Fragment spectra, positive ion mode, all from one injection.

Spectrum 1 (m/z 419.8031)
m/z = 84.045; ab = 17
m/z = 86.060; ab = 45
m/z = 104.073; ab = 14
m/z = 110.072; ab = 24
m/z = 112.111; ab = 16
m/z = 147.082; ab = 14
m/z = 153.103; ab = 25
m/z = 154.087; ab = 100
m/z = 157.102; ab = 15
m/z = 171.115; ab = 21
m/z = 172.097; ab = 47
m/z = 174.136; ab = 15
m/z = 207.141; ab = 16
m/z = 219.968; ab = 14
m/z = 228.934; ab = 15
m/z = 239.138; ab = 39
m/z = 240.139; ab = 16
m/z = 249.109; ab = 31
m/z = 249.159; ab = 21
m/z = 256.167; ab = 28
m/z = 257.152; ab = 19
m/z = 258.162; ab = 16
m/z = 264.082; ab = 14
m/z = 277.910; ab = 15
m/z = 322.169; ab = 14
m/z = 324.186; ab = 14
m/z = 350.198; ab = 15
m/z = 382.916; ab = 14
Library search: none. Formula: undetermined. Fragments with one fitting formula: 112.111 C7H14N+, 86.060 C4H8NO+. It comes off at 6.0 min.

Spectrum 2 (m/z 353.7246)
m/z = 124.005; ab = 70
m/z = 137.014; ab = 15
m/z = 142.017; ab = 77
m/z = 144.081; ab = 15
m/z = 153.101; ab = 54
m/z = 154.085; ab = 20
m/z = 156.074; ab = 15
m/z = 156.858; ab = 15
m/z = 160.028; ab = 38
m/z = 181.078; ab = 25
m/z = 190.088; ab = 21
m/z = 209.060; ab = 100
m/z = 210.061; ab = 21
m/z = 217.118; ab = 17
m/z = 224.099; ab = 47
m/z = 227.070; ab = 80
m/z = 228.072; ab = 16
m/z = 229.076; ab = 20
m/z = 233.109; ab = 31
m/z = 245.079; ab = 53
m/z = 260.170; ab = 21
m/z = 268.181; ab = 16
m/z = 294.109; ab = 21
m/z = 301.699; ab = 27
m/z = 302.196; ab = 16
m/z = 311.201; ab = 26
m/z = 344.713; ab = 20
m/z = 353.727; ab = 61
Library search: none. Formula: undetermined. It comes off at 6.2 min.

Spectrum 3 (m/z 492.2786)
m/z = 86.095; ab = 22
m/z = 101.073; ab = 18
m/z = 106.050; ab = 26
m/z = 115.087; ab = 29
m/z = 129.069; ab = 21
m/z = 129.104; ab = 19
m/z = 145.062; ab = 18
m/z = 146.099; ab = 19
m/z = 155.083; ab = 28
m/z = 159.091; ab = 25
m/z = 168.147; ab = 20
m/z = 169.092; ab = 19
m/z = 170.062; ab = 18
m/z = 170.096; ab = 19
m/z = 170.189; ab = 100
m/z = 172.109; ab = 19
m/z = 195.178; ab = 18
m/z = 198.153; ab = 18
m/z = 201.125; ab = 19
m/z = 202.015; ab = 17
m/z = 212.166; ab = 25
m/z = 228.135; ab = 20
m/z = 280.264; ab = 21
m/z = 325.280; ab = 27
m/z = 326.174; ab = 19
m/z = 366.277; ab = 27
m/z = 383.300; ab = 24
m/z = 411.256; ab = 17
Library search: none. Formula: undetermined. Fragments with one fitting formula: 170.189 C11H24N+, 129.104 C6H13N2O+, 115.087 C5H11N2O+, 101.073 C4H9N2O+, 86.095 C5H12N+. It comes off at 5.3 min.

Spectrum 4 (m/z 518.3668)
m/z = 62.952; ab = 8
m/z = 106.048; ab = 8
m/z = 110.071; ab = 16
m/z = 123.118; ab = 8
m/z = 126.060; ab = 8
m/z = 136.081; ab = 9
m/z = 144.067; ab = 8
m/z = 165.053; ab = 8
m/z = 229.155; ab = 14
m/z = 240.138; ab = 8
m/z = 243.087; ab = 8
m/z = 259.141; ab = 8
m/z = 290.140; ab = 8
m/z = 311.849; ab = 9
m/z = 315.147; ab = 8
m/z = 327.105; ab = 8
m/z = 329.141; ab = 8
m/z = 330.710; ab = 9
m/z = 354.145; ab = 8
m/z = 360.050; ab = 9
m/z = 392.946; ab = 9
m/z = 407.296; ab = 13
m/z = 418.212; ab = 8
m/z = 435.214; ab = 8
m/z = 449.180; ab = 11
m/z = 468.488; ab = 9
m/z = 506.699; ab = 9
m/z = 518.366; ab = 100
Composition C26H49N5NaO4+; not identified further. Another ion of the same compound would help confirm this. It comes off at 5.3 min.

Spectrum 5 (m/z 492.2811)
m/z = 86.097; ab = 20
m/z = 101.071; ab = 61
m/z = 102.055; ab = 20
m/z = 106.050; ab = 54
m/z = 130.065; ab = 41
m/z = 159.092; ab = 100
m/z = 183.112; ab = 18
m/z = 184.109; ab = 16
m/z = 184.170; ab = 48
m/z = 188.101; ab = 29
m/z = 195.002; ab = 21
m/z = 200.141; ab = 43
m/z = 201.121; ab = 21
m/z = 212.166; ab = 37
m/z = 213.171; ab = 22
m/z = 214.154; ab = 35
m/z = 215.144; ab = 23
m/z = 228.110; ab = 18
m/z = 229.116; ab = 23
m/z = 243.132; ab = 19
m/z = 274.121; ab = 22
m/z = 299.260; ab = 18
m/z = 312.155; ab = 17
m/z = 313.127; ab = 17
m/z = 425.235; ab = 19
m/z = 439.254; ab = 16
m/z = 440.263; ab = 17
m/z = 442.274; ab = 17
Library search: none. Formula: undetermined. Fragments with one fitting formula: 106.050 C3H8NO3+, 102.055 C4H8NO2+, 101.071 C4H9N2O+, 86.097 C5H12N+. It comes off at 6.3 min.

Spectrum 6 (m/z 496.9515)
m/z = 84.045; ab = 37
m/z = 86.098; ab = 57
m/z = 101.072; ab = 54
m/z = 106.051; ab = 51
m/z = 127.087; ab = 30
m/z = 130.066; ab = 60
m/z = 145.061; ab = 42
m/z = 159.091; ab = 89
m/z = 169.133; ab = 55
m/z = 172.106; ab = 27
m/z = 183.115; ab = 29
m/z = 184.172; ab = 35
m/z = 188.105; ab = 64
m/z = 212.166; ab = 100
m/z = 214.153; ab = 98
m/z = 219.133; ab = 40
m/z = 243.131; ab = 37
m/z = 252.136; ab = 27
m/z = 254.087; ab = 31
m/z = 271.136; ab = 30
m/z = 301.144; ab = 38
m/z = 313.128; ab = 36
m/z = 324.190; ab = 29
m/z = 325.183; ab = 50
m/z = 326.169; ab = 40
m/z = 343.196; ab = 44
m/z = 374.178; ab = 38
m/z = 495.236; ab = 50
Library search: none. Formula: undetermined. Fragments with one fitting formula: 101.072 C4H9N2O+, 86.098 C5H12N+. It comes off at 7.2 min.

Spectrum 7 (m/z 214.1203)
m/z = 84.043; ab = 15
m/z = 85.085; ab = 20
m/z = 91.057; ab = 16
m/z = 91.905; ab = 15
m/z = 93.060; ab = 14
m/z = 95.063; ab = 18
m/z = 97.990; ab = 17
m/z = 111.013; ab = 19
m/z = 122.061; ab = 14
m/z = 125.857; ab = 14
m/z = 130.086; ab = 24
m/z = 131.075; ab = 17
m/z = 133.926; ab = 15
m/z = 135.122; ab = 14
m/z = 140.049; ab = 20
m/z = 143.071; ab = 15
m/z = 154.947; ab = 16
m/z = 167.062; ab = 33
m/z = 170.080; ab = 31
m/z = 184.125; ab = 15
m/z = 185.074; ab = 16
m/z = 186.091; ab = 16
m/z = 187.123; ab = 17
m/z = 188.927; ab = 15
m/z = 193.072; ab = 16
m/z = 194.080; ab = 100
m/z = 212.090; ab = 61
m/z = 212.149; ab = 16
Tentative composition C12H17NNaO+. Another ion of the same compound would help confirm this. Much of the strong signal is not assigned to this ion. It comes off at 5.0 min.

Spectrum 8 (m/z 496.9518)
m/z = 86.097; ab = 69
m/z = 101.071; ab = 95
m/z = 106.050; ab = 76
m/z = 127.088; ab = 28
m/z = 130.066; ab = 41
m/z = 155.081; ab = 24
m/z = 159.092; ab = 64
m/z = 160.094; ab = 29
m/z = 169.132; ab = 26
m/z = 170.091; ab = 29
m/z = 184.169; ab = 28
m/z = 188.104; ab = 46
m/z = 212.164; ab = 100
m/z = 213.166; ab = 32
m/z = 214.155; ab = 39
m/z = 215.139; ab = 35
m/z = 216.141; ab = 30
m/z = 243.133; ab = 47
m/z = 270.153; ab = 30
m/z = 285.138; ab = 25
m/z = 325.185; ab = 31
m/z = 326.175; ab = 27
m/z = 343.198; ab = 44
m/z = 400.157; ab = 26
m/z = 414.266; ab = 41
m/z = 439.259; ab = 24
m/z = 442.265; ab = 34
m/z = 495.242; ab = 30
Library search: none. Formula: undetermined. Fragments with one fitting formula: 101.071 C4H9N2O+, 86.097 C5H12N+. It comes off at 6.1 min.

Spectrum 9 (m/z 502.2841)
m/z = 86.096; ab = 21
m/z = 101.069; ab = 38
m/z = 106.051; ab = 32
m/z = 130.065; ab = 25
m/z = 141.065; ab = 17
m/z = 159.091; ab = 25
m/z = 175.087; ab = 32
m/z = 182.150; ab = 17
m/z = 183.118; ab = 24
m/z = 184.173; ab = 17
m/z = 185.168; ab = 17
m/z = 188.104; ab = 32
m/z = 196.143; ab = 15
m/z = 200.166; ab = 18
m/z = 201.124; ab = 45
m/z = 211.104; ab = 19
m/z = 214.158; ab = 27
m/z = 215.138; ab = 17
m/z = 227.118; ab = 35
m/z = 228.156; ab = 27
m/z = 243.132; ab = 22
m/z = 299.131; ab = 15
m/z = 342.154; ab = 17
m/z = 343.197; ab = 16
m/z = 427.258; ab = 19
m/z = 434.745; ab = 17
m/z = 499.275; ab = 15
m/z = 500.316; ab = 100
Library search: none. Formula: undetermined. Fragments with one fitting formula: 86.096 C5H12N+. It comes off at 5.8 min.

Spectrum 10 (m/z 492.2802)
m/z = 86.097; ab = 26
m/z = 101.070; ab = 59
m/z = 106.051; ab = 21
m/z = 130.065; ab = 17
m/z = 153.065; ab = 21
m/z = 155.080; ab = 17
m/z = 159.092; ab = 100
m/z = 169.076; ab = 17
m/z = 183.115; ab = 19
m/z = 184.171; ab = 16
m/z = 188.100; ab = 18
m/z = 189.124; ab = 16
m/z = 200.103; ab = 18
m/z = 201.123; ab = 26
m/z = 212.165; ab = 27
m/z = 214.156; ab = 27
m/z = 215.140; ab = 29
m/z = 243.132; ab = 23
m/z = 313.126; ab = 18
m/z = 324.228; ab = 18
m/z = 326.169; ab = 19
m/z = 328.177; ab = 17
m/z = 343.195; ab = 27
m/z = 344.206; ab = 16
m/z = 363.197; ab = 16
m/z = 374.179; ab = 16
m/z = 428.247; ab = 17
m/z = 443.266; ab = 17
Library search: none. Formula: undetermined. Fragments with one fitting formula: 101.070 C4H9N2O+, 86.097 C5H12N+. It comes off at 6.8 min.

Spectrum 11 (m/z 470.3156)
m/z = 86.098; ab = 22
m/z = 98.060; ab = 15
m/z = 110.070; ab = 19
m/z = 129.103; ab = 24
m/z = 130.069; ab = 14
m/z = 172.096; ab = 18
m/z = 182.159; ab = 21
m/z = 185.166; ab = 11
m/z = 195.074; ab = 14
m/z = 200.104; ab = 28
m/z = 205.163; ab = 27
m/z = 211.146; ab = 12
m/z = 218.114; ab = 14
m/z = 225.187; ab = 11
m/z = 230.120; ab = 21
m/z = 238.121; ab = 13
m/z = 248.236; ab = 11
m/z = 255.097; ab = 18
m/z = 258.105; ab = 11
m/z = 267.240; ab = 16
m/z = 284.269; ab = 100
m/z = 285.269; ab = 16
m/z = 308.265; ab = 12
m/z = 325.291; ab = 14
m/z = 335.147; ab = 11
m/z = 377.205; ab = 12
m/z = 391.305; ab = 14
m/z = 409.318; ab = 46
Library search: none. Formula: undetermined. Mass differences fit C6H10O5 to 308.265, C8H13NO5 to 267.240. Fragments with one fitting formula: 86.098 C5H12N+. It comes off at 5.1 min.

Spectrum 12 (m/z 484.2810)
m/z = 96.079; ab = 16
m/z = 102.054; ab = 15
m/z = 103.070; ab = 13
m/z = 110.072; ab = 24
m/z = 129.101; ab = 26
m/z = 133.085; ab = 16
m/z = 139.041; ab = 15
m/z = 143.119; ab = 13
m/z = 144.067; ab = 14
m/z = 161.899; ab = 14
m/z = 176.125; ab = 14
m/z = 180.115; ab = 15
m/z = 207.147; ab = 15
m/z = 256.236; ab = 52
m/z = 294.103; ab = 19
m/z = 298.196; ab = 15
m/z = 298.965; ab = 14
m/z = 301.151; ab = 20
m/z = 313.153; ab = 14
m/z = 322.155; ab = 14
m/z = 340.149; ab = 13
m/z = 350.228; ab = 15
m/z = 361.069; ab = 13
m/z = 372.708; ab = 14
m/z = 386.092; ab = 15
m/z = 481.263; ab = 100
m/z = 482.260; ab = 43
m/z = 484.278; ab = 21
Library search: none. Formula: undetermined. Fragments with one fitting formula: 102.054 C4H8NO2+. It comes off at 4.8 min.

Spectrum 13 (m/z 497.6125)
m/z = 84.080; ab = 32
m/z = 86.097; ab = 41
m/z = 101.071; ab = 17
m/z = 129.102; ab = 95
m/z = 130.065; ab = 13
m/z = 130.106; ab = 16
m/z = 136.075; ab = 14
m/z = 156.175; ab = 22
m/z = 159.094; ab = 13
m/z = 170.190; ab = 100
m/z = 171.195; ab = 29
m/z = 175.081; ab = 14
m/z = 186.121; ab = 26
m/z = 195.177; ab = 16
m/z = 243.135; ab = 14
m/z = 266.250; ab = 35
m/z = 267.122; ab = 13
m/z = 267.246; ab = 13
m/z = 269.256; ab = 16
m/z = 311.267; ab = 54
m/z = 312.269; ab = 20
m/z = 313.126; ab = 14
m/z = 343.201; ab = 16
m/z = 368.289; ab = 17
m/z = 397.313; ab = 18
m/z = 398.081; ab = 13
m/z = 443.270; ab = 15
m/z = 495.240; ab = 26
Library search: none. Formula: undetermined. Fragments with one fitting formula: 170.190 C11H24N+, 156.175 C10H22N+, 101.071 C4H9N2O+, 86.097 C5H12N+, 84.080 C5H10N+. It comes off at 5.1 min.

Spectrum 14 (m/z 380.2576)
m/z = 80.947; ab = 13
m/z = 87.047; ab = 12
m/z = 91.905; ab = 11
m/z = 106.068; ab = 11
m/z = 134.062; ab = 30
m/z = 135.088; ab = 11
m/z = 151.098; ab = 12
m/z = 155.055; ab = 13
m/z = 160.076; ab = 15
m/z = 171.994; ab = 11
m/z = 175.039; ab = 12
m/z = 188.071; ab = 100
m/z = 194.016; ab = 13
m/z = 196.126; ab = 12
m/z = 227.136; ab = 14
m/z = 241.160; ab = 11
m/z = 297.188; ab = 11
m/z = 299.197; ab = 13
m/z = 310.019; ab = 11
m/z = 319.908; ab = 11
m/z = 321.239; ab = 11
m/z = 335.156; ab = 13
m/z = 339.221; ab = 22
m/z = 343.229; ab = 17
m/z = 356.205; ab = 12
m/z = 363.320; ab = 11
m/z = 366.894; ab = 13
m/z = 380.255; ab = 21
Tentative composition C25H34NO2+. Much of the strong signal is not assigned to this ion. It comes off at 7.4 min.

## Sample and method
Source given for the study: environmental samples
Instrument: maXis
Preparation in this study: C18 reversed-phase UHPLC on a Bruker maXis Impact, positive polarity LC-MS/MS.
Material: bacterial isolate
Setting: cave
Project: Cave Bacteria Metabolic Profiling
Tags: Cave Bacteria
